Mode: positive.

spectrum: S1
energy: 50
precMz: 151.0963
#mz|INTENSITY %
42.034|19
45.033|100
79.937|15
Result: Ion C6H15O4+, likely [M+H]+ of C6H14O4; structure open. (p = 0.74). RT 1.1 min.
Assigned peaks: 45.033: C2H5O+ (C4H10O3 lost)
Candidates for C6H14O4 [M+H]+, with the chance of each: Triethylene glycol, OCCOCCOCCO (0.34); 2,4-dimethoxybutane-1,3-diol, COCC(O)C(CO)OC (0.04); none of these (0.62)

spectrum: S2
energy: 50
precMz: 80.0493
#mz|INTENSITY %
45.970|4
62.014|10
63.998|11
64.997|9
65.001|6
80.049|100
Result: Tentative composition C5H6N+. A better scan would help confirm this. The spectrum may be mixed. RT 1.1 min.

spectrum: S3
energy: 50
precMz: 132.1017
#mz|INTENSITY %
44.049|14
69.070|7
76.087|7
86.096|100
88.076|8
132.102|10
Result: Ion C6H14NO2+, likely [M+H]+ of C6H13NO2; structure open. Likely class: Carboxylic acids and derivatives. (p = 0.79). RT 1.1 min.
Assigned peaks: 44.049: C2H6N+ (C4H8O2 lost); 69.070: C5H9+ (CH5NO2 lost); 86.096: C5H12N+ (CH2O2 lost); 88.076: C4H10NO+ (C2H4O lost); 132.102: precursor
Candidates for C6H13NO2 [M+H]+, with the chance of each: Leucine, CC(C)CC(N)C(=O)O (0.30); none of these (0.70)

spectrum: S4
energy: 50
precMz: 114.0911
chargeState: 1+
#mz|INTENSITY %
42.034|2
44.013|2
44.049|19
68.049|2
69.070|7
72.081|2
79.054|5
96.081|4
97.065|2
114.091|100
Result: [M+H]+ of C6H11NO, probably Caprolactam, OC1=NCCCCC1. (p = 0.79). RT 1.0 min.
Assigned peaks: 42.034: C2H4N+ (C4H8O lost); 44.013: CH2NO+ (C5H10 lost); 44.049: C2H6N+ (C4H6O lost); 68.049: C4H6N+ (C2H6O lost); 69.070: C5H9+ (CH3NO lost); 72.081: C4H10N+ (C2H2O lost); 79.054: C6H7+ (H2O + NH3 lost); 96.081: C6H10N+ (H2O lost); 97.065: C6H9O+ (NH3 lost); 114.091: precursor
Candidates for C6H11NO [M+H]+, with the chance of each: Caprolactam, OC1=NCCCCC1 (0.79); Cyclohexanone oxime, ON=C1CCCCC1 (0.09); none of these (0.12)

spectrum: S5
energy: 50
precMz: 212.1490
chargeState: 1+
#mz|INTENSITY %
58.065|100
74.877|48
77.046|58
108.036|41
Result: Tentative composition C8H22NO5+. RT 1.0 min.

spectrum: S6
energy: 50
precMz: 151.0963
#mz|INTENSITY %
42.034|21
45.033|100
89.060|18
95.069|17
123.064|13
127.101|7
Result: [M+H]+ of C6H14O4, probably Triethylene glycol, OCCOCCOCCO. Likely class: Organooxygen compounds. A better scan would help confirm this. (p = 0.72). RT 1.0 min.
Assigned peaks: 45.033: C2H5O+ (C4H10O3 lost); 89.060: C4H9O2+ (C2H6O2 lost)
Candidates for C6H14O4 [M+H]+, with the chance of each: Triethylene glycol, OCCOCCOCCO (0.72); none of these (0.28)

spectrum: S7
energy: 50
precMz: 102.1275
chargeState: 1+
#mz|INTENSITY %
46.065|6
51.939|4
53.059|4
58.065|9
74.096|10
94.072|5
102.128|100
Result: [M+H]+ of C6H15N; a weak lead is Triethylamine, CCN(CC)CC or something close to it. Likely class: Organonitrogen compounds. (p = 0.50). RT 1.1 min.
Assigned peaks: 46.065: C2H8N+ (C4H8 lost); 58.065: C3H8N+ (C3H8 lost); 74.096: C4H12N+ (C2H4 lost); 102.128: precursor
Candidates for C6H15N [M+H]+, with the chance of each: Triethylamine, CCN(CC)CC (0.46); none of these (0.54)

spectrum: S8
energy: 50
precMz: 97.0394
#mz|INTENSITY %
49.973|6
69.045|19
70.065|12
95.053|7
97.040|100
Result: Ion C4H5N2O+, likely [M+H]+ of C4H4N2O; structure open. The spectrum may be mixed. RT 1.1 min.

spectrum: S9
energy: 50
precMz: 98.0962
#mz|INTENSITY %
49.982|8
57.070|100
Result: The ion is C6H12N+. A better scan would help confirm this. (p = 0.98). RT 1.0 min.
Assigned peaks: 57.070: C4H9+ (C2H3N lost)

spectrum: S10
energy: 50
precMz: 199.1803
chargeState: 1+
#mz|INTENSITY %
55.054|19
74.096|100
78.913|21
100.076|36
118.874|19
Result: Ion C11H23N2O+, likely [M+H]+ of C11H22N2O; structure open. Likely class: Organic carbonic acids and derivatives. (p = 0.86). RT 1.1 min.
Assigned peaks: 55.054: C4H7+ (C7H16N2O lost); 74.096: C4H12N+ (C7H11NO lost); 100.076: C5H10NO+ (C6H13N lost)
Candidates for C11H22N2O [M+H]+, with the chance of each: 3-cyclohexyl-1,1-diethylurea, CCN(CC)C(=O)NC1CCCCC1 (0.48); none of these (0.52)

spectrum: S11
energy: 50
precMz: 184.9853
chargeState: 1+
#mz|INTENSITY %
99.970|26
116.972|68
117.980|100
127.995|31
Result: Reads as inorganic or metal-containing ion. (p = 0.65). RT 1.0 min.

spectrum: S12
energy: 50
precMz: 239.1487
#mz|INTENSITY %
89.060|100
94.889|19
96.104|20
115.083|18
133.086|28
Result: [M+H]+ of C10H22O6; best candidate, uncertain: pentaethylene glycol, OCCOCCOCCOCCOCCO. (p = 0.56). RT 1.0 min.
Assigned peaks: 89.060: C4H9O2+ (C6H14O4 lost); 133.086: C6H13O3+ (C4H10O3 lost)
Candidates for C10H22O6 [M+H]+, with the chance of each: pentaethylene glycol, OCCOCCOCCOCCOCCO (0.56); none of these (0.44)

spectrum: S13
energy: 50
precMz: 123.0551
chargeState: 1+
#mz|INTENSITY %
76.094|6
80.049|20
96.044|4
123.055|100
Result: Ion C6H7N2O+, likely [M+H]+ of C6H6N2O; structure open. (p = 0.78). RT 1.0 min.
Assigned peaks: 80.049: C5H6N+ (HNCO lost); 96.044: C5H6NO+ (HCN lost); 123.055: precursor
Candidates for C6H6N2O [M+H]+, with the chance of each: Nicotinamide, NC(=O)c1cccnc1 (0.48); Isonicotinamide, NC(=O)c1ccncc1 (0.15); CC1=NNC(=O)C12C=C2 (in silico) (0.03); none of these (0.34)

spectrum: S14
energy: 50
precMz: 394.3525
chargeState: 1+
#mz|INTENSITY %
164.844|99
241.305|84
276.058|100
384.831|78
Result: The ion is C21H48NO5+. A better scan would help confirm this. Much of the strong signal is not assigned to this ion. RT 1.1 min.

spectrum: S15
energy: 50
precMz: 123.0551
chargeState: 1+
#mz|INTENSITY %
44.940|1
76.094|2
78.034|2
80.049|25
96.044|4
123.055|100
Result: [M+H]+ of C6H6N2O; probably Nicotinamide, NC(=O)c1cccnc1 or a near isomer. Likely class: Pyridines and derivatives. (p = 0.71). RT 1.1 min.
Assigned peaks: 78.034: C5H4N+ (CH3NO lost); 80.049: C5H6N+ (HNCO lost); 96.044: C5H6NO+ (HCN lost); 123.055: precursor
Candidates for C6H6N2O [M+H]+, with the chance of each: Nicotinamide, NC(=O)c1cccnc1 (0.44); none of these (0.56)

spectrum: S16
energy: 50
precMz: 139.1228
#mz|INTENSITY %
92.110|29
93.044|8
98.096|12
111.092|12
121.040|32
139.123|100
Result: The ion is C8H15N2+. RT 1.0 min.

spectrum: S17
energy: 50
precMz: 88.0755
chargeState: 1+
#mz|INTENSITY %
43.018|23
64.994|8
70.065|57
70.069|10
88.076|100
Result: Ion C4H10NO+, likely [M+H]+ of C4H9NO; structure open. (p = 0.79). RT 1.1 min.
Assigned peaks: 43.018: C2H3O+ (C2H7N lost); 70.065: C4H8N+ (H2O lost); 88.076: precursor
Candidates for C4H9NO [M+H]+, with the chance of each: 3-aminobut-3-en-2-ol, C=C(N)C(C)O (0.11); 2-(1-Aziridinyl)ethanol, OCCN1CC1 (0.06); (1-methylaziridin-2-yl)methanol, CN1CC1CO (0.05); none of these (0.78)

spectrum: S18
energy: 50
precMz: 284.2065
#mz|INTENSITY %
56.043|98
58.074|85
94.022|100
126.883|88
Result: Tentative composition C12H30NO6+. A better scan would help confirm this. Much of the strong signal is not assigned to this ion. The spectrum may be mixed. RT 1.0 min.

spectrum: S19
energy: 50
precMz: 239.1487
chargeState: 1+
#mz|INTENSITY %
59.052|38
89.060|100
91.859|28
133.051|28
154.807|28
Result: The ion is C10H23O6+. Much of the strong signal is not assigned to this ion. RT 1.1 min.

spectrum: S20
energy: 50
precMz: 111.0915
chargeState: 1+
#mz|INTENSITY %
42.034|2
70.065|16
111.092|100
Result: The ion is C6H11N2+. A better scan would help confirm this. (p = 0.97). RT 1.0 min.
Assigned peaks: 42.034: C2H4N+ (C4H7N lost); 70.065: C4H8N+ (C2H3N lost); 111.092: precursor

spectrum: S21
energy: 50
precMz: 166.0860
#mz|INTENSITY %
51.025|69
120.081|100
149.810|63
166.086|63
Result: Ion C9H12NO2+, likely [M+H]+ of C9H11NO2; structure open. RT 1.0 min.

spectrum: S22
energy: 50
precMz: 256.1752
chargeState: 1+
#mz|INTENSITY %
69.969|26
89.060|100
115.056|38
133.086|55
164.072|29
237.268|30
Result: Ion C10H26NO6+, likely [M+NH4]+ of C10H22O6; structure open. Another ion of the same compound would help confirm this. (p = 0.79). RT 0.9 min.
Assigned peaks: 89.060: C4H9O2+ (C6H17NO4 lost); 133.086: C6H13O3+ (C4H13NO3 lost)

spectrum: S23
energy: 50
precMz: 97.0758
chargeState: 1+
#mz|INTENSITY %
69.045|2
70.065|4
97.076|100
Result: Ion C5H9N2+, likely [M+H]+ of C5H8N2; structure open. A better scan would help confirm this. (p = 0.73). RT 1.0 min.
Assigned peaks: 69.045: C3H5N2+ (C2H4 lost); 70.065: C4H8N+ (HCN lost); 97.076: precursor

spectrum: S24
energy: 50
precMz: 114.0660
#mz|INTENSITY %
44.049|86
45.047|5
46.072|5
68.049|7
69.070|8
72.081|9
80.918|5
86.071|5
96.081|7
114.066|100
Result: Ion C4H8N3O+, likely [M+H]+ of C4H7N3O; structure open. A better scan would help confirm this. (p = 0.86) The spectrum may be mixed. RT 1.1 min.
Assigned peaks: 44.049: C2H6N+ (C2H2N2O lost); 86.071: C3H8N3+ (CO lost); 114.066: precursor
Candidates for C4H7N3O [M+H]+, with the chance of each: Creatinine, CN1CC(=O)NC1=N (0.34); none of these (0.66)

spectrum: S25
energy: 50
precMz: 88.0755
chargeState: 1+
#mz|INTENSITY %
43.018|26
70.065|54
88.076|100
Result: Ion C4H10NO+, likely [M+H]+ of C4H9NO; structure open. (p = 0.88). RT 1.1 min.
Assigned peaks: 43.018: C2H3O+ (C2H7N lost); 70.065: C4H8N+ (H2O lost); 88.076: precursor
Candidates for C4H9NO [M+H]+, with the chance of each: Dimethylacetamide, CC(=O)N(C)C (0.12); 3-aminobutan-2-one, CC(=O)C(C)N (0.07); pyrrolidin-3-ol, OC1CCNC1 (0.04); 2-(1-Aziridinyl)ethanol, OCCN1CC1 (0.03); none of these (0.74)

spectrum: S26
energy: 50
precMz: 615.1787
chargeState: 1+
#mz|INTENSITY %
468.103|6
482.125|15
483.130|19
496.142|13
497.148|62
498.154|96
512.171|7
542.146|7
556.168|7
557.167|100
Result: Tentative formulas, best first: C34H32FN2O4S2+, score 0.27. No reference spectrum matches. RT 0.9 min.

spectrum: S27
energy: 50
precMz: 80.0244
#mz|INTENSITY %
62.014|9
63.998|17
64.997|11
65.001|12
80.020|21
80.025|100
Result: The ion is C2H7OS+. What was isolated is the M+1 isotope of that ion. The spectrum may be mixed. RT 1.1 min.

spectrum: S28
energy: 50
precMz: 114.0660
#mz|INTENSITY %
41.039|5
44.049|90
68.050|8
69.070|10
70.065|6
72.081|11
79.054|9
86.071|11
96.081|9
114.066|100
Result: [M+H]+ of C4H7N3O, probably Creatinine, CN1CC(=O)NC1=N. (p = 0.83) The spectrum may be mixed. RT 1.1 min.
Assigned peaks: 41.039: C3H5+ (CH3N3O lost); 44.049: C2H6N+ (C2H2N2O lost); 86.071: C3H8N3+ (CO lost); 114.066: precursor
Candidates for C4H7N3O [M+H]+, with the chance of each: Creatinine, CN1CC(=O)NC1=N (0.83); none of these (0.17)

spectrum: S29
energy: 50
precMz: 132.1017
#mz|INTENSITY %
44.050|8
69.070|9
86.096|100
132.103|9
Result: [M+H]+ of C6H13NO2; probably Leucine, CC(C)CC(N)C(=O)O or a near isomer. Likely class: Carboxylic acids and derivatives. (p = 0.82). RT 1.1 min.
Assigned peaks: 44.050: C2H6N+ (C4H8O2 lost); 69.070: C5H9+ (CH5NO2 lost); 86.096: C5H12N+ (CH2O2 lost); 132.103: precursor
Candidates for C6H13NO2 [M+H]+, with the chance of each: Leucine, CC(C)CC(N)C(=O)O (0.82); none of these (0.18)

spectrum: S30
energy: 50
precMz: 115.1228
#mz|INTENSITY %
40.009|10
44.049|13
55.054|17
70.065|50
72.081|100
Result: Ion C6H15N2+, likely [M+H]+ of C6H14N2; structure open. (p = 0.73) The spectrum may be mixed. RT 1.1 min.
Assigned peaks: 44.049: C2H6N+ (C4H9N lost); 55.054: C4H7+ (C2H8N2 lost); 70.065: C4H8N+ (C2H7N lost); 72.081: C4H10N+ (C2H5N lost)
Candidates for C6H14N2 [M+H]+, with the chance of each: 2,4,5-trimethylimidazolidine, CC1NC(C)C(C)N1 (0.05); 2-methyl-1,3-diazepane, CC1NCCCCN1 (0.04); N'-ethenylbutane-1,4-diamine, C=CNCCCCN (0.04); 2-(aziridin-1-yl)-2-methylpropan-1-amine, CC(C)(CN)N1CC1 (0.03); none of these (0.84)

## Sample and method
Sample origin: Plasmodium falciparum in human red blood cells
Mass spectrometer: Thermo Orbitrap Exploris 240
Treatment: vehicle (DMSO)
Strain: PfD7-GFP
Time: 8 h
Material: red blood cells
Health: infected
This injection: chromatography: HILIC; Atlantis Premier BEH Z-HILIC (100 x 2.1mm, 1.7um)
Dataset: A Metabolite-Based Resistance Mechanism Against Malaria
